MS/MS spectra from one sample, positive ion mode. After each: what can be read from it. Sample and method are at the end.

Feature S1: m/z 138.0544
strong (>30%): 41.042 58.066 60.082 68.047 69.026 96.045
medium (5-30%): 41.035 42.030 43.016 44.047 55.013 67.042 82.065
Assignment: Ion formula C7H8NO2+; adduct and structure open. A better scan would help confirm this. Much of the strong signal is not assigned to this ion. Observed at 250 s.

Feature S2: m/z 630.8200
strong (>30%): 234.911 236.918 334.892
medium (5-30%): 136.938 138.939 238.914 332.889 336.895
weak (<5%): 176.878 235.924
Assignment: Likely inorganic or metal-containing ion. Observed at 256 s.

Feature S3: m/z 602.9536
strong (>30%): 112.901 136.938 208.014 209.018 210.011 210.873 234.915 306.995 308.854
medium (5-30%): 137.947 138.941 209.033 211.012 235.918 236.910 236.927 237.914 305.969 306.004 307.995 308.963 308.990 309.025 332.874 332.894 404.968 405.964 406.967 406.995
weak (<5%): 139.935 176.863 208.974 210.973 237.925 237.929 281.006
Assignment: Likely inorganic or metal-containing ion. Observed at 257 s.

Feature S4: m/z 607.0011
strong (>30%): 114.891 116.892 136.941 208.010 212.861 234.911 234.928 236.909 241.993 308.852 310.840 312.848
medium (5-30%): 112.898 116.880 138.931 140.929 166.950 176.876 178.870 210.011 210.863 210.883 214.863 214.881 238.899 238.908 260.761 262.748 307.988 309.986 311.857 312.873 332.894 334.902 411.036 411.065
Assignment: Likely inorganic or metal-containing ion. The spectrum may be mixed. Observed at 258 s.

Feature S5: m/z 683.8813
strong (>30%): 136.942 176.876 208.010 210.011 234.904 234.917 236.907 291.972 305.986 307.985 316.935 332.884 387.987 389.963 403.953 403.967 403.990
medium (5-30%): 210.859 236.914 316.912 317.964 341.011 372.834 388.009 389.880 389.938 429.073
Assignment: Likely inorganic or metal-containing ion. Observed at 259 s.

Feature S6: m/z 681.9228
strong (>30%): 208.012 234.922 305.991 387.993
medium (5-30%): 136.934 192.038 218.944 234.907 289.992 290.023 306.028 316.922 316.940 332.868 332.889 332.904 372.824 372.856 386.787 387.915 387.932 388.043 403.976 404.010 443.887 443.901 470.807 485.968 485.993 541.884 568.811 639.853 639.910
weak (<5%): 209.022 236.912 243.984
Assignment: Likely inorganic or metal-containing ion. Observed at 259 s.

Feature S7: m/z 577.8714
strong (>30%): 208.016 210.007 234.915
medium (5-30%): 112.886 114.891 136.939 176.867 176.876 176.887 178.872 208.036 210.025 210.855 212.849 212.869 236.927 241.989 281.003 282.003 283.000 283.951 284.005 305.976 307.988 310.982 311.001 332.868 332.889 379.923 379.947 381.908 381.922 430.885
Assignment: Likely inorganic or metal-containing ion. Observed at 260 s.

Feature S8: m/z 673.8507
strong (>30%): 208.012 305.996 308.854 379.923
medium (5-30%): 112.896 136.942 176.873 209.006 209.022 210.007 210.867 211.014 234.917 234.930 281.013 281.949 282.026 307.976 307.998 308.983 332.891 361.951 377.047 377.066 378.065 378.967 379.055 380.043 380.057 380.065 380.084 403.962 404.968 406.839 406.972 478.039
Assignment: Tentative formulas, best first: C14H16BrCl2KNO18+ (score 0.57, explains 85%). The first would be C14H16BrCl2NO18 as [M+K]+. If C14H16BrCl2KNO18+: peaks explained: 380.043 C12H14NO13+, 208.012 C5H12ClKNO3+. Observed at 260 s.

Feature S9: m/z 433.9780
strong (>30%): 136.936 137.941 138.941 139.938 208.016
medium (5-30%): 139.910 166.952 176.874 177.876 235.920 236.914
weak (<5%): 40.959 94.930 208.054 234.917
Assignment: Likely inorganic or metal-containing ion. Observed at 260 s.

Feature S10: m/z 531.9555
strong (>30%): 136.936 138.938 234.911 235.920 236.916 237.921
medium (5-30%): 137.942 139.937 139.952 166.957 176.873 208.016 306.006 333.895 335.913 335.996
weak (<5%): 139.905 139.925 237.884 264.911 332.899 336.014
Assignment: Likely inorganic or metal-containing ion. Observed at 260 s.

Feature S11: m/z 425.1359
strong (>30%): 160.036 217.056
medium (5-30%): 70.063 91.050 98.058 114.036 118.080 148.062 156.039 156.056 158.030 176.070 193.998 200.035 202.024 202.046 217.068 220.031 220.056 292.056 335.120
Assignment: Tentative formulas, best first: C19H25N2O7S+ (score 0.09, explains 93%). Observed at 264 s.

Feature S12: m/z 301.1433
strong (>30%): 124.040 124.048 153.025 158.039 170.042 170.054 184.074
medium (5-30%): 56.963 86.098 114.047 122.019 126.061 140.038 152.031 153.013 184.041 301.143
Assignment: Low-mass fragments fit 124.040 C6H6NO2+. Observed at 265 s.

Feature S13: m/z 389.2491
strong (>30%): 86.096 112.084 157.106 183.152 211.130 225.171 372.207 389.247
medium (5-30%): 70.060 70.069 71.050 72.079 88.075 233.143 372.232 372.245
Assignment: Low-mass fragments fit 88.075 C4H10NO+, 86.096 C5H12N+, 72.079 C4H10N+, 71.050 C4H7O+. Often a marker: 86.096 (leucine or isoleucine immonium); isomers are possible. Observed at 265 s.

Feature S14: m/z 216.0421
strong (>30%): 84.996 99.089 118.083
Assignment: Ion formula probably C10H11KNO2+. This ion alone may not settle the call. Much of the strong signal is not assigned to this ion. Observed at 268 s.

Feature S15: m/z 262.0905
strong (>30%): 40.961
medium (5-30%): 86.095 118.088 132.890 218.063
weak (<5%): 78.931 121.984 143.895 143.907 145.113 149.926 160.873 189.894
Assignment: Ion formula probably C9H13N5NaO3+. This ion alone may not settle the call. Much of the strong signal is not assigned to this ion. The spectrum may be mixed. Observed at 269 s.

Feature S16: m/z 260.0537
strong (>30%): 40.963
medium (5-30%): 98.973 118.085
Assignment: Ion formula probably C8H15KNO6+. This ion alone may not settle the call. Much of the strong signal is not assigned to this ion. Observed at 270 s.

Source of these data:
Organism or sample type: Homo sapiens
Mass spectrometer: ABI Sciex 6600 TripleTOF
Material: Cultured cells
Genotype: circLARP2 knockout
Strain: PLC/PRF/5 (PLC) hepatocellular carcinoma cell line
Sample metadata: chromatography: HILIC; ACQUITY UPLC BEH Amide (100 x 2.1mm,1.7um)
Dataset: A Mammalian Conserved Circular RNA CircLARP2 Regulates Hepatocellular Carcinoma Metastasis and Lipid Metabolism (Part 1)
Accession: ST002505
